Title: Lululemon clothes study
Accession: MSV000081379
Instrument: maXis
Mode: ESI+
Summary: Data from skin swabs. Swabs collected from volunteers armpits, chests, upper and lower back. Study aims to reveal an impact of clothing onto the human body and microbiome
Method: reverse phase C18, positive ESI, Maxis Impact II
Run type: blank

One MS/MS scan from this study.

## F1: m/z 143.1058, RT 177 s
(143.105 999) C8H15O2+ precursor / (125.095 343) C8H13O+ (H2O lost) / (115.109 172) / (106.092 62) / (101.097 312) C6H13O+ (C2H2O lost) / (97.104 234)
Result: C8H15O2+; most likely C8H14O2 as [M+H]+. No structure assigned.
Chance of each structure for C8H14O2 [M+H]+: CCCC1CCCC(=O)O1, p=0.35; 3,3,5-trimethyloxan-2-one, CC1COC(=O)C(C)(C)C1, p=0.13; 5,6-dimethyloxepan-2-one, CC1CCC(=O)OCC1C, p=0.05; other, p=0.47
